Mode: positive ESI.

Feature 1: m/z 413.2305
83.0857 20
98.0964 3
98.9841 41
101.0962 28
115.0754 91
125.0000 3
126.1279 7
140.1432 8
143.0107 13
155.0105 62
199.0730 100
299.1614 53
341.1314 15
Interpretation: Ion C18H38O8P+, likely [M+H]+ of C18H37O8P; structure open. Estimated probability 0.78. Eluted at 4.8 min.
Assigned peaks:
  83.0857 = C6H11+
  98.9841 = H4O4P+
  101.0962 = C6H13O+
  115.0754 = C6H11O2+
  143.0107 = C2H8O5P+
  155.0105 = C3H8O5P+
  199.0730 = C6H16O5P+
  299.1614 = C12H28O6P+

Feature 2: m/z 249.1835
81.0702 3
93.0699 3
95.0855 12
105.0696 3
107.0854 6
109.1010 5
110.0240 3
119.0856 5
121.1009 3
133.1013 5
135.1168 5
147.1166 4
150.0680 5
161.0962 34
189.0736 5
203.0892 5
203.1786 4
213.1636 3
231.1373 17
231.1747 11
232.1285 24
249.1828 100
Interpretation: Precursor loses CH2O2 to 203.1786. Low-mass fragments fit 147.1166 C11H15+, 135.1168 C10H15+, 133.1013 C10H13+, 121.1009 C9H13+, 119.0856 C9H11+, 109.1010 C8H13+, 107.0854 C8H11+, 105.0696 C8H9+, 95.0855 C7H11+, 93.0699 C7H9+, 81.0702 C6H9+. No formula scored well. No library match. Eluted at 4.9 min.

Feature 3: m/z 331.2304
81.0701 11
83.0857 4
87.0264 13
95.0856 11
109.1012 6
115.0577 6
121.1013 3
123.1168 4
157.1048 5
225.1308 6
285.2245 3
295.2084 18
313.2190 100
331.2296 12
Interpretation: Ion C18H35O3S+, likely [M+H]+ of C18H34O3S; structure open. Estimated probability 0.81. Eluted at 4.9 min.
Chance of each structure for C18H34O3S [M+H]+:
  O=C(O)CCCCCCCC1CCC(CCCCCCO)S1 (in silico) (0.07)
  8-[3-[(2R)-2-hydroxyoctyl]thiiran-2-yl]octanoic acid, CCCCCCC(O)CC1SC1CCCCCCCC(=O)O (0.04)
  none of these (0.89)
Assigned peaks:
  81.0701 = C6H9+
  87.0264 = C4H7S+
  95.0856 = C7H11+
  109.1012 = C8H13+
  115.0577 = C6H11S+
  157.1048 = C9H17S+
  295.2084 = C18H31OS+ (loss of 2 H2O)
  313.2190 = C18H33O2S+ (loss of H2O)
  331.2296 = precursor

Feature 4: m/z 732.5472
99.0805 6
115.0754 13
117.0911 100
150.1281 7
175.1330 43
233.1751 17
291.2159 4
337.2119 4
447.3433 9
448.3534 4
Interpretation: [M+NH4]+ of C36H74O13, probably PPG (12), CC(O)COC(C)COC(C)COC(C)COC(C)COC(C)COC(C)COC(C)COC(C)COC(C)COC(C)COC(C)CO. Class: Organooxygen compounds. Estimated probability 0.88. Eluted at 5.0 min.
Chance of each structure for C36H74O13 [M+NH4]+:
  PPG (12), CC(O)COC(C)COC(C)COC(C)COC(C)COC(C)COC(C)COC(C)COC(C)COC(C)COC(C)COC(C)CO (0.88)
  none of these (0.12)
Assigned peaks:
  99.0805 = C6H11O+
  115.0754 = C6H11O2+
  117.0911 = C6H13O2+
  150.1281 = C10H16N+
  175.1330 = C9H19O3+
  233.1751 = C12H25O4+
  291.2159 = C15H31O5+

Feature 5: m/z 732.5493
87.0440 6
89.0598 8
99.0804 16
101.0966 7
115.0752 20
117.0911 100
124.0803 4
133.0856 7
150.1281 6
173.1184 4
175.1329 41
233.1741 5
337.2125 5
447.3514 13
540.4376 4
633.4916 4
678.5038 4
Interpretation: [M+NH4]+ of C36H74O13; best candidate, uncertain: PPG (12), CC(O)COC(C)COC(C)COC(C)COC(C)COC(C)COC(C)COC(C)COC(C)COC(C)COC(C)COC(C)CO. Class: Organooxygen compounds. Estimated probability 0.67. Eluted at 5.0 min.
Chance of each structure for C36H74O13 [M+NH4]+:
  PPG (12), CC(O)COC(C)COC(C)COC(C)COC(C)COC(C)COC(C)COC(C)COC(C)COC(C)COC(C)COC(C)CO (0.67)
  OCCCOCCCOCCCOCCCOCCCOCCCOCCCOCCCOCCCOCCCOCCCOCCCO (0.05)
  none of these (0.28)
Assigned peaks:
  87.0440 = C4H7O2+
  89.0598 = C4H9O2+
  99.0804 = C6H11O+
  101.0966 = C6H13O+
  115.0752 = C6H11O2+
  117.0911 = C6H13O2+
  133.0856 = C6H13O3+
  150.1281 = C10H16N+
  175.1329 = C9H19O3+
  233.1741 = C12H25O4+
  633.4916 = C35H69O9+ (loss of CH9NO4)

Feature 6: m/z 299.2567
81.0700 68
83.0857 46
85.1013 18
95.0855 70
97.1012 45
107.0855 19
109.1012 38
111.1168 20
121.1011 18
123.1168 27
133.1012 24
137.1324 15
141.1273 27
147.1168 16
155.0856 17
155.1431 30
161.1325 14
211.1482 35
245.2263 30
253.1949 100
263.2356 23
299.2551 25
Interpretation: Ion C18H35O3+, likely [M+H]+ of C18H34O3; structure open. Estimated probability 0.75. Eluted at 5.1 min.
Chance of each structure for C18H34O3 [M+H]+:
  FA 18:1+1O, CCCCCCCCC1OC1CCCCCCCC(=O)O (0.09)
  9-Oxooctadecanoic acid, CCCCCCCCCC(=O)CCCCCCCC(=O)O (0.04)
  none of these (0.87)
Assigned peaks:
  81.0700 = C6H9+
  83.0857 = C6H11+
  85.1013 = C6H13+
  95.0855 = C7H11+
  97.1012 = C7H13+
  107.0855 = C8H11+
  109.1012 = C8H13+
  111.1168 = C8H15+
  121.1011 = C9H13+
  123.1168 = C9H15+
  133.1012 = C10H13+
  137.1324 = C10H17+
  141.1273 = C9H17O+
  147.1168 = C11H15+
  155.1431 = C10H19O+
  161.1325 = C12H17+
  245.2263 = C18H29+ (loss of 3 H2O)
  299.2551 = precursor

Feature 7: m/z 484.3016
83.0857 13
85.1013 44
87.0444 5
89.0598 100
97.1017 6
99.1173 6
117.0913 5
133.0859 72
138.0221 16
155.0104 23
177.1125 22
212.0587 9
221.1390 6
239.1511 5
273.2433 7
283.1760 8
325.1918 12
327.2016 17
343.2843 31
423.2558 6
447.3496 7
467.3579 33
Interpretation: Tentative composition C22H47NO8P+. A better scan would help confirm this. Estimated probability 0.83. Eluted at 5.1 min.
Assigned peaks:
  83.0857 = C6H11+
  85.1013 = C6H13+
  87.0444 = C4H7O2+
  89.0598 = C4H9O2+
  97.1017 = C7H13+
  99.1173 = C7H15+
  117.0913 = C6H13O2+
  133.0859 = C6H13O3+
  155.0104 = C3H8O5P+
  177.1125 = C8H17O4+
  221.1390 = C10H21O5+
  273.2433 = C16H33O3+
  343.2843 = C20H39O4+

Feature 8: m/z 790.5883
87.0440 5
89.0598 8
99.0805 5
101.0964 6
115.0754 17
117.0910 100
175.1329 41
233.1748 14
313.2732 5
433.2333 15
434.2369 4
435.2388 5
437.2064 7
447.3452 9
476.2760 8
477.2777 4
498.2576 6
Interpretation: [M+NH4]+ of C39H80O14, probably CC(O)COC(C)COC(C)COC(C)COC(C)COC(C)COC(C)COC(C)COC(C)COC(C)COC(C)COC(C)COC(C)CO. Class: Organooxygen compounds. Estimated probability 0.74. Eluted at 5.1 min.
Chance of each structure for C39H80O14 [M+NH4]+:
  CC(O)COC(C)COC(C)COC(C)COC(C)COC(C)COC(C)COC(C)COC(C)COC(C)COC(C)COC(C)COC(C)CO (0.74)
  none of these (0.26)
Assigned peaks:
  87.0440 = C4H7O2+
  89.0598 = C4H9O2+ (piece *COC(C)CO)
  99.0805 = C6H11O+
  101.0964 = C6H13O+
  115.0754 = C6H11O2+
  117.0910 = C6H13O2+
  175.1329 = C9H19O3+
  233.1748 = C12H25O4+
  313.2732 = C19H37O3+

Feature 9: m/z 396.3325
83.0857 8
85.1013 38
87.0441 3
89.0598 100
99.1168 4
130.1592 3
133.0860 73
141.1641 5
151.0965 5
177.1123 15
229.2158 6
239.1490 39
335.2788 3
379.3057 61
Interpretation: Tentatively 2-[2-[2-[2-(2-decoxyethoxy)ethoxy]ethoxy]ethoxy]ethanol, CCCCCCCCCCOCCOCCOCCOCCOCCO or a related isomer (C20H42O6, [M+NH4]+). Class: Organooxygen compounds. Estimated probability 0.51. Eluted at 5.1 min.
Chance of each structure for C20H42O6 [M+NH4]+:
  2-[2-[2-[2-(2-decoxyethoxy)ethoxy]ethoxy]ethoxy]ethanol, CCCCCCCCCCOCCOCCOCCOCCOCCO (0.51)
  CCCCC(C)CCCCOCCOCCOCCOCCOCCO (0.06)
  CCCCCCC(C)CCOCCOCCOCCOCCOCCO (0.05)
  CC(C)CCCCCCCOCCOCCOCCOCCOCCO (0.04)
  CCCCCC(C)CCCOCCOCCOCCOCCOCCO (0.04)
  none of these (0.30)
Assigned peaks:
  83.0857 = C6H11+
  85.1013 = C6H13+
  89.0598 = C4H9O2+
  99.1168 = C7H15+
  133.0860 = C6H13O3+
  141.1641 = C10H21+
  151.0965 = C6H15O4+
  177.1123 = C8H17O4+
  239.1490 = C10H23O6+
  379.3057 = C20H43O6+ (loss of NH3)

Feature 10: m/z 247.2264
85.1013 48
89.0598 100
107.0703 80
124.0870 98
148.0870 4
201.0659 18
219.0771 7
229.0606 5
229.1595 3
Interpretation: Low-mass fragments fit 107.0703 C4H11O3+, 89.0598 C4H9O2+, 85.1013 C6H13+. Possible markers: 89.0598 (polyethylene glycol unit). No formula scored well. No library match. Eluted at 5.2 min.

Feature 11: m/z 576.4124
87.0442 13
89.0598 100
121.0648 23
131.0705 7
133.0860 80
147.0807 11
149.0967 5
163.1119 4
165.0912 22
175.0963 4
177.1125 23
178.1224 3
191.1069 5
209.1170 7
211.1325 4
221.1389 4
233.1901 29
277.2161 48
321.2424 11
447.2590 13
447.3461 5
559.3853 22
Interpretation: [M+NH4]+ of C30H54O9; best candidate, uncertain: Anapoe-X-114, CC(C)(C)CC(C)(C)c1ccc(OCCOCCOCCOCCOCCOCCOCCOCCO)cc1. Estimated probability 0.53. Eluted at 5.3 min.
Chance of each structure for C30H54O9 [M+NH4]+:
  Anapoe-X-114, CC(C)(C)CC(C)(C)c1ccc(OCCOCCOCCOCCOCCOCCOCCOCCO)cc1 (0.53)
  CCCCCCCCc1ccc(OCCOCCOCCOCCOCCOCCOCCOCCO)cc1 (0.11)
  none of these (0.36)
Assigned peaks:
  87.0442 = C4H7O2+
  89.0598 = C4H9O2+
  121.0648 = C8H9O+
  131.0705 = C6H11O3+
  133.0860 = C6H13O3+
  147.0807 = C10H11O+
  149.0967 = C10H13O+
  165.0912 = C10H13O2+
  175.0963 = C8H15O4+
  177.1125 = C8H17O4+
  191.1069 = C12H15O2+
  209.1170 = C12H17O3+
  211.1325 = C12H19O3+
  221.1389 = C10H21O5+
  233.1901 = C16H25O+
  277.2161 = C18H29O2+
  447.2590 = C22H39O9+
  447.3461 = C28H47O4+
  559.3853 = C30H55O9+ (loss of NH3)

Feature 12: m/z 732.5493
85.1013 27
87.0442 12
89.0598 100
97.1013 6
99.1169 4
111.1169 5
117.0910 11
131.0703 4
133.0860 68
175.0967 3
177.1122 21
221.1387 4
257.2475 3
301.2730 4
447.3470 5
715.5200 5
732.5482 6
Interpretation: Tentatively CCCCCCCCCCCCOCCOCCOCCOCCOCCOCCOCCOCCOCCOCCOCCOCCO or a related isomer (C36H74O13, [M+NH4]+). Class: Organooxygen compounds. Estimated probability 0.55. Eluted at 5.3 min.
Chance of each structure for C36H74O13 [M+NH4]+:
  CCCCCCCCCCCCOCCOCCOCCOCCOCCOCCOCCOCCOCCOCCOCCOCCO (0.55)
  none of these (0.45)
Assigned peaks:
  85.1013 = C6H13+
  87.0442 = C4H7O2+
  89.0598 = C4H9O2+
  97.1013 = C7H13+
  99.1169 = C7H15+
  111.1169 = C8H15+
  117.0910 = C6H13O2+
  133.0860 = C6H13O3+
  177.1122 = C8H17O4+
  221.1387 = C10H21O5+
  715.5200 = C36H75O13+ (loss of NH3)
  732.5482 = precursor

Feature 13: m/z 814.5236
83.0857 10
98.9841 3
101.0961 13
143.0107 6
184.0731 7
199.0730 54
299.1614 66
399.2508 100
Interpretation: [2M+NH4]+ of C18H39O7P, probably Tri(butoxyethyl)phosphate, CCCCOCCOP(=O)(OCCOCCCC)OCCOCCCC. Another ion of the same compound would help confirm this. Estimated probability 0.78. Eluted at 5.3 min.
Assigned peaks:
  83.0857 = C6H11+
  101.0961 = C6H13O+ (piece *CCOCCCC)
  143.0107 = C2H8O5P+
  184.0731 = C5H15NO4P+
  199.0730 = C6H16O5P+
  299.1614 = C12H28O6P+ (piece *OP(=O)(OCCOCCCC)OCCOCCCC)
  399.2508 = C18H40O7P+

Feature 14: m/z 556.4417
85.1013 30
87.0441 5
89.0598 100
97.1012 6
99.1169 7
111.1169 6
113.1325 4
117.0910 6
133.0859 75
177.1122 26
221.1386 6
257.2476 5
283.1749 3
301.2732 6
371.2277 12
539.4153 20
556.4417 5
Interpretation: Tentatively Octaethylene glycol monododecyl ether, CCCCCCCCCCCCOCCOCCOCCOCCOCCOCCOCCOCCO or a related isomer (C28H58O9, [M+NH4]+). Estimated probability 0.58. Eluted at 5.3 min.
Chance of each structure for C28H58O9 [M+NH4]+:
  Octaethylene glycol monododecyl ether, CCCCCCCCCCCCOCCOCCOCCOCCOCCOCCOCCOCCO (0.58)
  none of these (0.42)
Assigned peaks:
  85.1013 = C6H13+
  87.0441 = C4H7O2+
  89.0598 = C4H9O2+
  97.1012 = C7H13+
  99.1169 = C7H15+
  111.1169 = C8H15+
  117.0910 = C6H13O2+
  133.0859 = C6H13O3+
  177.1122 = C8H17O4+
  221.1386 = C10H21O5+
  257.2476 = C16H33O2+
  301.2732 = C18H37O3+
  371.2277 = C16H35O9+
  539.4153 = C28H59O9+ (loss of NH3)
  556.4417 = precursor

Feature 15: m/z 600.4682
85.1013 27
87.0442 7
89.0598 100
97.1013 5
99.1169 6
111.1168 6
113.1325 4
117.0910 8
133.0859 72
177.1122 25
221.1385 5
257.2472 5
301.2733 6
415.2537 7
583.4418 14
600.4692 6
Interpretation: Tentatively CCCCCCCCCCOCC(C)OCC(C)OCCOCCOCCOCCOCCOCCOCCO or a related isomer (C30H62O10, [M+NH4]+). Class: Organooxygen compounds. Estimated probability 0.50. Eluted at 5.3 min.
Chance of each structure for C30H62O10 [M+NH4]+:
  CCCCCCCCCCOCC(C)OCC(C)OCCOCCOCCOCCOCCOCCOCCO (0.50)
  Polidocanol, CCCCCCCCCCCCOCCOCCOCCOCCOCCOCCOCCOCCOCCO (0.03)
  none of these (0.47)
Assigned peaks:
  85.1013 = C6H13+
  87.0442 = C4H7O2+
  89.0598 = C4H9O2+
  97.1013 = C7H13+
  99.1169 = C7H15+
  111.1168 = C8H15+
  117.0910 = C6H13O2+
  133.0859 = C6H13O3+
  177.1122 = C8H17O4+
  221.1385 = C10H21O5+
  257.2472 = C16H33O2+
  301.2733 = C18H37O3+
  415.2537 = C18H39O10+
  583.4418 = C30H63O10+ (loss of NH3)
  600.4692 = precursor

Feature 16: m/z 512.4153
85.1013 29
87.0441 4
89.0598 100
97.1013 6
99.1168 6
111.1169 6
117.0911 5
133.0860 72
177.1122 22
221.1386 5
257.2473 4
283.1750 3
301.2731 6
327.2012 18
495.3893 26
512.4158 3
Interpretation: Likely Dodecylheptaglycol, CCCCCCCCCCCCOCCOCCOCCOCCOCCOCCOCCO or a close isomer (C26H54O8, [M+NH4]+). Class: Organooxygen compounds. Estimated probability 0.70. Eluted at 5.4 min.
Chance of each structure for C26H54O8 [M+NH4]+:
  Dodecylheptaglycol, CCCCCCCCCCCCOCCOCCOCCOCCOCCOCCOCCO (0.70)
  none of these (0.30)
Assigned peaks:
  85.1013 = C6H13+
  89.0598 = C4H9O2+
  97.1013 = C7H13+
  99.1168 = C7H15+
  111.1169 = C8H15+
  117.0911 = C6H13O2+
  133.0860 = C6H13O3+
  177.1122 = C8H17O4+
  221.1386 = C10H21O5+
  257.2473 = C16H33O2+
  327.2012 = C14H31O8+
  495.3893 = C26H55O8+ (loss of NH3)
  512.4158 = precursor

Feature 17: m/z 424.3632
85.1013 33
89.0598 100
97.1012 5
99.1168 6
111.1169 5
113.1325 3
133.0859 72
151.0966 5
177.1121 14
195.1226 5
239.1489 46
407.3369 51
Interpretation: Likely Laureth-5, CCCCCCCCCCCCOCCOCCOCCOCCOCCO or a close isomer (C22H46O6, [M+NH4]+). Class: Organooxygen compounds. Estimated probability 0.82. Eluted at 5.4 min.
Chance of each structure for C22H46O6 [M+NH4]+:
  Laureth-5, CCCCCCCCCCCCOCCOCCOCCOCCOCCO (0.82)
  none of these (0.18)
Assigned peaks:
  85.1013 = C6H13+
  97.1012 = C7H13+
  99.1168 = C7H15+
  111.1169 = C8H15+
  151.0966 = C6H15O4+
  195.1226 = C8H19O5+
  239.1489 = C10H23O6+
  407.3369 = C22H47O6+ (loss of NH3)

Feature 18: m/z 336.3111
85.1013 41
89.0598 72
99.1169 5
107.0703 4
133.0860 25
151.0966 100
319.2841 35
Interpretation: Likely Triethylene Glycol Monododecyl Ether, CCCCCCCCCCCCOCCOCCOCCO or a close isomer (C18H38O4, [M+NH4]+). Class: Organooxygen compounds. Estimated probability 0.72. Eluted at 5.4 min.
Chance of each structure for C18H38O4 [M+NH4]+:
  Triethylene Glycol Monododecyl Ether, CCCCCCCCCCCCOCCOCCOCCO (0.72)
  2-[2-[2-(10-methylundecoxy)ethoxy]ethoxy]ethanol, CC(C)CCCCCCCCCOCCOCCOCCO (0.06)
  2-[2-[2-(3-methylundecoxy)ethoxy]ethoxy]ethanol, CCCCCCCCC(C)CCOCCOCCOCCO (0.05)
  2-[2-[2-(9-methylundecoxy)ethoxy]ethoxy]ethanol, CCC(C)CCCCCCCCOCCOCCOCCO (0.04)
  2-[2-[2-(5-methylundecoxy)ethoxy]ethoxy]ethanol, CCCCCCC(C)CCCCOCCOCCOCCO (0.03)
  none of these (0.10)
Assigned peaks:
  85.1013 = C6H13+
  99.1169 = C7H15+
  151.0966 = C6H15O4+
  319.2841 = C18H39O4+ (loss of NH3)

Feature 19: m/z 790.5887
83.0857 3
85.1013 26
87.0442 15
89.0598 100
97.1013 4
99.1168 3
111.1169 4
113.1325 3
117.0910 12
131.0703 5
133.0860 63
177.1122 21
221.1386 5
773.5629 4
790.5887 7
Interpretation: Ion C39H84NO14+, likely [M+NH4]+ of C39H80O14; structure open. Estimated probability 0.84. Eluted at 5.4 min.
Chance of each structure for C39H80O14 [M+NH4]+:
  CCCCCCCCCCCCCOCCOCCOCCOCCOCCOCCOCCOCCOCCOCCOCCOCCOCCO (0.45)
  CC(C)CCCCCCCCCCOCCOCCOCCOCCOCCOCCOCCOCCOCCOCCOCCOCCOCCO (0.05)
  none of these (0.50)
Assigned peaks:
  85.1013 = C6H13+
  87.0442 = C4H7O2+
  89.0598 = C4H9O2+
  111.1169 = C8H15+
  117.0910 = C6H13O2+
  131.0703 = C6H11O3+
  133.0860 = C6H13O3+
  177.1122 = C8H17O4+
  221.1386 = C10H21O5+
  790.5887 = precursor

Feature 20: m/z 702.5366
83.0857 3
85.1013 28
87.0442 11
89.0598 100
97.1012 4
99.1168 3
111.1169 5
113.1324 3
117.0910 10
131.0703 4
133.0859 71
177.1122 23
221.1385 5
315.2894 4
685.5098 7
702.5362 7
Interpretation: Ion C35H76NO12+, likely [M+NH4]+ of C35H72O12; structure open. Class: Organooxygen compounds. Estimated probability 0.80. Eluted at 5.4 min.
Chance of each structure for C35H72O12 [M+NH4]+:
  CCCCCCCCCCCCCOCCOCCOCCOCCOCCOCCOCCOCCOCCOCCOCCO (0.47)
  CC(C)CCCCCCCCCCOCCOCCOCCOCCOCCOCCOCCOCCOCCOCCOCCO (0.04)
  none of these (0.49)
Assigned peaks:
  85.1013 = C6H13+
  87.0442 = C4H7O2+
  89.0598 = C4H9O2+
  111.1169 = C8H15+
  117.0910 = C6H13O2+
  133.0859 = C6H13O3+
  177.1122 = C8H17O4+
  221.1385 = C10H21O5+
  315.2894 = C19H39O3+
  685.5098 = C35H73O12+ (loss of NH3)
  702.5362 = precursor

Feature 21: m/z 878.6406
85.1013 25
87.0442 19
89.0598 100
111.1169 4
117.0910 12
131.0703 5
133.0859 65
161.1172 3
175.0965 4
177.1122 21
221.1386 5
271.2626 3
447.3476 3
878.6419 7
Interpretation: Tentatively CCCCCCCCCCCCCOCCOCCOCCOCCOCCOCCOCCOCCOCCOCCOCCOCCOCCOCCOCCO or a related isomer (C43H88O16, [M+NH4]+). Class: Organooxygen compounds. Estimated probability 0.52. Eluted at 5.4 min.
Chance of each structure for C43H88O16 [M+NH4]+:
  CCCCCCCCCCCCCOCCOCCOCCOCCOCCOCCOCCOCCOCCOCCOCCOCCOCCOCCOCCO (0.14)
  none of these (0.86)
Assigned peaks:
  85.1013 = C6H13+
  87.0442 = C4H7O2+
  89.0598 = C4H9O2+
  111.1169 = C8H15+
  117.0910 = C6H13O2+
  131.0703 = C6H11O3+
  133.0859 = C6H13O3+
  177.1122 = C8H17O4+
  221.1386 = C10H21O5+
  878.6419 = precursor

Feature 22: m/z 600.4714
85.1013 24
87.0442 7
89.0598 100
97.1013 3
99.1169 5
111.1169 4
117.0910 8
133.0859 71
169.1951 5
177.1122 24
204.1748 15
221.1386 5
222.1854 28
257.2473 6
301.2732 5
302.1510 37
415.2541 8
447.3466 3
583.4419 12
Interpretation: Tentative composition C30H66NO10+. Estimated probability 0.89. Eluted at 5.4 min.
Assigned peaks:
  85.1013 = C6H13+
  87.0442 = C4H7O2+
  89.0598 = C4H9O2+
  99.1169 = C7H15+
  117.0910 = C6H13O2+
  133.0859 = C6H13O3+
  169.1951 = C12H25+
  177.1122 = C8H17O4+
  204.1748 = C14H22N+
  221.1386 = C10H21O5+
  222.1854 = C14H24NO+
  257.2473 = C16H33O2+
  301.2732 = C18H37O3+
  415.2541 = C18H39O10+
  583.4419 = C30H63O10+ (loss of NH3)

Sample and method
Sample origin: Amycolatopsis
Mass spectrometer: Q-Exactive
Study design: Non-targeted MS/MS profiling of extracts from Amycolatopsis cell cultures, with blank runs included.
Preparation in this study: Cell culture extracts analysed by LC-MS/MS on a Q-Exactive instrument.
Method: Q-Exactive LC-MS/MS
Material: cell culture extract
Study: Amycolatopsis Extracts
